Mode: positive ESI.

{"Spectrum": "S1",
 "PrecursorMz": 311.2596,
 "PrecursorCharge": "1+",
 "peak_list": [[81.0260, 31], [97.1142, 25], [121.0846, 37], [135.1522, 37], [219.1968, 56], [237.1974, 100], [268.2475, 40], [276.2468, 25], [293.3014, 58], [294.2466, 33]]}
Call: Ion formula probably C19H35O3+. Much of the strong signal is not assigned to this ion. Elutes at 14.0 min.

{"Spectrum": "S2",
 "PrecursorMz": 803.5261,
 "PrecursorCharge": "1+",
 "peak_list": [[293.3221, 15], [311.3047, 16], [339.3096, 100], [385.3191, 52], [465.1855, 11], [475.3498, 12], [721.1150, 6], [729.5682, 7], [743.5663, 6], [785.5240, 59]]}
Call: Ion formula probably C46H76O9P+. A better scan would help confirm this. Much of the strong signal is not assigned to this ion. Elutes at 14.0 min.

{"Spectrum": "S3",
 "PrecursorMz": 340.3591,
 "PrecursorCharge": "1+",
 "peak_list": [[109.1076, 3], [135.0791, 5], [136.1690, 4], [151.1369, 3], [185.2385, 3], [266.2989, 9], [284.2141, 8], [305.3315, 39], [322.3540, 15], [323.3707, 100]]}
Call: Ion formula probably C22H46NO+. A better scan would help confirm this. Much of the strong signal is not assigned to this ion. Elutes at 14.1 min.

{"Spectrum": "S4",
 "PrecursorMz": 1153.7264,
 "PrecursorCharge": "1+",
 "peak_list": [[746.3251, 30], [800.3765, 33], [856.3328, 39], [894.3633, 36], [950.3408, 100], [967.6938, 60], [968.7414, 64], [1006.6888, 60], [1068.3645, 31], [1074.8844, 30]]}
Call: Ion formula probably C57H105N2O21+. Another ion of the same compound would help confirm this. Elutes at 14.4 min.

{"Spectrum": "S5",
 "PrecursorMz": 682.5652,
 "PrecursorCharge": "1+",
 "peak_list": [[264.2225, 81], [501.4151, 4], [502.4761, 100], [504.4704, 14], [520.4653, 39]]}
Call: Likely the lipid HexCer 34:1;O2 (C40H77NO8, [M+H-H2O]+). A better scan would help confirm this. (p = 0.74). Elutes at 14.4 min.
Annotated peaks: 502.4761 = C34H62O2+•; 504.4704 = C37H60+•; 520.4653 = C37H60O+•

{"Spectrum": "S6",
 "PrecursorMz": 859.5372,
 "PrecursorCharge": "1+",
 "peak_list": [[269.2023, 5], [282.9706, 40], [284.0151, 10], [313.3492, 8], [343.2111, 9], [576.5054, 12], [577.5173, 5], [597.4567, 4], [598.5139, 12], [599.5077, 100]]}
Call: C45H80O13P+; most likely C45H79O13P as [M+H]+. No structure assigned. (p = 0.77). Elutes at 15.2 min.
Annotated peaks: 282.9706 = C3H8O13P+; 598.5139 = C43H66O+•; 599.5077 = C39H67O4+

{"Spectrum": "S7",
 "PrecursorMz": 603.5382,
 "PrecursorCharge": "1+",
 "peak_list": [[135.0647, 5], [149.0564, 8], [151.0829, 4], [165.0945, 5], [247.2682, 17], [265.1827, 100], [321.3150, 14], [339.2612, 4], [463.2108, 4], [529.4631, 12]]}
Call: Ion formula probably C39H71O4+. Much of the strong signal is not assigned to this ion. Elutes at 15.7 min.

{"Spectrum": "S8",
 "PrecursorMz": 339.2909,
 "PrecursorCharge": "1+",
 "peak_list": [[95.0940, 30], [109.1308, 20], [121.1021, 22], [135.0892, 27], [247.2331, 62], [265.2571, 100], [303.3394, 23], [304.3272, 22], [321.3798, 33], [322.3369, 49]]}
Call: Ion formula probably C21H39O3+. Much of the strong signal is not assigned to this ion. Elutes at 15.7 min.

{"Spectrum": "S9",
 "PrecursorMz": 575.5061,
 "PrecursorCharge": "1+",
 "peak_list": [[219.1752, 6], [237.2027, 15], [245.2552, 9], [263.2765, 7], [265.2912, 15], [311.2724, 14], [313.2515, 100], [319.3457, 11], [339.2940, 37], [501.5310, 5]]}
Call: Ion formula probably C37H67O4+. A better scan would help confirm this. Elutes at 15.7 min.

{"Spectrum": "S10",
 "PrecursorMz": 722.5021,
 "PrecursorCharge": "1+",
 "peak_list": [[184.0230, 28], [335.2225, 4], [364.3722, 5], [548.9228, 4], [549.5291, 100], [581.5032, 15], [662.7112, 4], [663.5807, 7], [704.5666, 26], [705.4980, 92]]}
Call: Ion formula probably C37H73NO10P+. A better scan would help confirm this. Elutes at 15.7 min.

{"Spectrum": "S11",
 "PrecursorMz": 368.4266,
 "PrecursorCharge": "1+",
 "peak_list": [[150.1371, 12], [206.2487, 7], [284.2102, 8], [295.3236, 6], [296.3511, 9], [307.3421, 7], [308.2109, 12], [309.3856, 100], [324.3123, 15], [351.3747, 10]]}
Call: Ion formula probably C25H54N+. Much of the strong signal is not assigned to this ion. Elutes at 15.8 min.

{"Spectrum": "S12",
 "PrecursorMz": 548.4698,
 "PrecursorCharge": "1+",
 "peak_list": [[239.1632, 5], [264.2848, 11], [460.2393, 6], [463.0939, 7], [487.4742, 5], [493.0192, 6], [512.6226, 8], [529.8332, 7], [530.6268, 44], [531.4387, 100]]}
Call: Ion formula probably C34H62NO4+. Elutes at 15.8 min.

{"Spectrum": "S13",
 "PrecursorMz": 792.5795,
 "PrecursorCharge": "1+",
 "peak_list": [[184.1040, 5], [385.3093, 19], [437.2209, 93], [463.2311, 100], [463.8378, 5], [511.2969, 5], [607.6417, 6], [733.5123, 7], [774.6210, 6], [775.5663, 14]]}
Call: Ion formula probably C42H83NO10P+. A better scan would help confirm this. Elutes at 15.9 min.

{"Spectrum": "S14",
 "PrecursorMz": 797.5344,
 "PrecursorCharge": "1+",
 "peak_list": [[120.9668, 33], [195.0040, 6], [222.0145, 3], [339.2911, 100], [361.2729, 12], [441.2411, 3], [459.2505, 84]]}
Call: Ion formula probably C42H79NaO10P+. Elutes at 15.9 min.
Annotated peaks: 195.0040 = C3H9NaO6P+; 339.2911 = C21H39O3+; 361.2729 = C21H38NaO3+; 459.2505 = C21H41NaO7P+

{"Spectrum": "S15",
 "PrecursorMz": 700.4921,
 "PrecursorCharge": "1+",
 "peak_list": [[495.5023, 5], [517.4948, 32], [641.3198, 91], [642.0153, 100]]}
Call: The ion is C36H72NNaO8P+. A better scan would help confirm this. Much of the strong signal is not assigned to this ion. Elutes at 16.1 min.

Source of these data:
Sample origin: Homo sapiens
Acquired on: LTQ Orbitrap Velos
Treatment: viral protein NSP11 plasmid
Material: cells
Time: 48 h
Strain: HEK293T
Title: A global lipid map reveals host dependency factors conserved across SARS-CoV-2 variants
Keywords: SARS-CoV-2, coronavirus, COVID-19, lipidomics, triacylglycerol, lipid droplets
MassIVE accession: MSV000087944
